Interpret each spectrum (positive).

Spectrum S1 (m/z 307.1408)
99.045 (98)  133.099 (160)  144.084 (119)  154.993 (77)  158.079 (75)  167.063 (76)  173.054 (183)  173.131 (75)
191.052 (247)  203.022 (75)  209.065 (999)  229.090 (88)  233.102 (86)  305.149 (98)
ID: Small ions: 173.131 C13H17+, 173.054 C6H9N2O4+. Retention 4.2 min.

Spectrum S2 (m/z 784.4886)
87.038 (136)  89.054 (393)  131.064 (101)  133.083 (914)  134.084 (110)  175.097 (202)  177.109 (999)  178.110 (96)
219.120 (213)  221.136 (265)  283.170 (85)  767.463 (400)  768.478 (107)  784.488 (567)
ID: Best ion formula, uncertain: C34H74NO18+. A better scan would help confirm this. Much of the strong signal is not assigned to this ion. Retention 3.8 min.

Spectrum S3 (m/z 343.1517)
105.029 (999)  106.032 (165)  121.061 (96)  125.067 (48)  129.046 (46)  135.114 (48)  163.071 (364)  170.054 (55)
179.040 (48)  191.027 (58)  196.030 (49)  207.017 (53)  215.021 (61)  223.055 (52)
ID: Best ion formula, uncertain: C20H23O5+. Much of the strong signal is not assigned to this ion. Retention 4.0 min.

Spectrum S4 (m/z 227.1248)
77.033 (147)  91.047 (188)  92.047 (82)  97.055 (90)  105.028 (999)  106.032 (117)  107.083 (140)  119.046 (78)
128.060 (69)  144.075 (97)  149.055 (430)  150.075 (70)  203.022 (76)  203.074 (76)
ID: Best ion formula, uncertain: C10H20NaO4+. This ion alone may not settle the call. Much of the strong signal is not assigned to this ion. Retention 4.5 min.

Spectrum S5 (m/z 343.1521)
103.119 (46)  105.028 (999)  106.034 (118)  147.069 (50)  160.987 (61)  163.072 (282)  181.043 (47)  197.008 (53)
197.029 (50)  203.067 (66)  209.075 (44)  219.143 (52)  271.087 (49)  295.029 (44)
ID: Best ion formula, uncertain: C20H23O5+. Much of the strong signal is not assigned to this ion. Retention 3.8 min.

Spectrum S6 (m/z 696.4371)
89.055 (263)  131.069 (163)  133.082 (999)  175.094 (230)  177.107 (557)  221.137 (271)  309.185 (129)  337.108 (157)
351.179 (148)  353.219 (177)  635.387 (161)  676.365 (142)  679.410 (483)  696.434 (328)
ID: The ion is C30H66NO16+. A better scan would help confirm this. Retention 3.7 min.

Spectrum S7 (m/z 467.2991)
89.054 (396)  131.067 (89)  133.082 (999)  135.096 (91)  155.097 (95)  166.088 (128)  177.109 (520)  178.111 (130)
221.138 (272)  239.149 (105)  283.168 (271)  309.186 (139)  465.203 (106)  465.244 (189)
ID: Best ion formula, uncertain: C26H43O7+. A better scan would help confirm this. Much of the strong signal is not assigned to this ion. Retention 3.9 min.

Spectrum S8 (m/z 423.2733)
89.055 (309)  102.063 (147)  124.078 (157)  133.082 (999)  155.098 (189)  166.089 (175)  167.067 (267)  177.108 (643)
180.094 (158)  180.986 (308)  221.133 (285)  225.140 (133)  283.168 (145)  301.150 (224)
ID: Best ion formula, uncertain: C24H39O6+. A better scan would help confirm this. Much of the strong signal is not assigned to this ion. Retention 3.8 min.

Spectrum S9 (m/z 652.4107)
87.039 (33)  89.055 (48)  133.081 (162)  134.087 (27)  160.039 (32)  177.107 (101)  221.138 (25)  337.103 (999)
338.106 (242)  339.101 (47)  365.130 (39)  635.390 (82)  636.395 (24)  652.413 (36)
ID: The ion is C28H62NO15+. A better scan would help confirm this. Retention 3.6 min.

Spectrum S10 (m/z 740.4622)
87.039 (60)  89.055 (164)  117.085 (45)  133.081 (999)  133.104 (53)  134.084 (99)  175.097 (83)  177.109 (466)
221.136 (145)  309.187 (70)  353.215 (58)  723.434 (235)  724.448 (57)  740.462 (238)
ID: Best ion formula, uncertain: C32H70NO17+. A better scan would help confirm this. Much of the strong signal is not assigned to this ion. Retention 3.7 min.

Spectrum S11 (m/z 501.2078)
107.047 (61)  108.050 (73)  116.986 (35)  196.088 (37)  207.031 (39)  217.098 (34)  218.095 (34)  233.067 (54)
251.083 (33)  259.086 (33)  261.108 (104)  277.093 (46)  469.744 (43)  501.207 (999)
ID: Best ion formula, uncertain: C25H34NaO9+. A better scan would help confirm this. Retention 4.0 min.

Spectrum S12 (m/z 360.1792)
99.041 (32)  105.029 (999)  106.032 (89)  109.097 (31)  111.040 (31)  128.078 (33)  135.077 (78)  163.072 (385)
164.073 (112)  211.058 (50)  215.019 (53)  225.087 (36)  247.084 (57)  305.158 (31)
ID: The ion is C20H26NO5+. Much of the strong signal is not assigned to this ion. Retention 4.6 min.

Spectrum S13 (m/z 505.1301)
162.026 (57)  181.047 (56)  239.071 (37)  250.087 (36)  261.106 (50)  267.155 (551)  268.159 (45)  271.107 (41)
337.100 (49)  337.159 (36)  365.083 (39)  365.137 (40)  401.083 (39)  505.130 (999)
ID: Best ion formula, uncertain: C22H26NaO12+. A better scan would help confirm this. Retention 3.7 min.

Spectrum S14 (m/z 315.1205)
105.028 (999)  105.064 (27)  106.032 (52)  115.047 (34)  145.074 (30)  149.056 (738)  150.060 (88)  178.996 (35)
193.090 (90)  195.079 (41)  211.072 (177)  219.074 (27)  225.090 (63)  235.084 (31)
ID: The ion is C18H19O5+. Much of the strong signal is not assigned to this ion. Retention 4.2 min.

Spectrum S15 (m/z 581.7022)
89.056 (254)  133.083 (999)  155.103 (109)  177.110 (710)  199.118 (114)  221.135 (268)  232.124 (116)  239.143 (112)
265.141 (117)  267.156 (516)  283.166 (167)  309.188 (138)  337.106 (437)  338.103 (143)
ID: Unknown. Retention 4.4 min.

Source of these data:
Species: Homo sapiens
Acquired on: maXis
Study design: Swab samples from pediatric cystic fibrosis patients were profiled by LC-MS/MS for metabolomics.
Method: maXis LC-MS/MS
Clinical group: pediatric cystic fibrosis
Title: Pediatric CF samples
Keywords: Cystic fibrosis, pediatric
Repository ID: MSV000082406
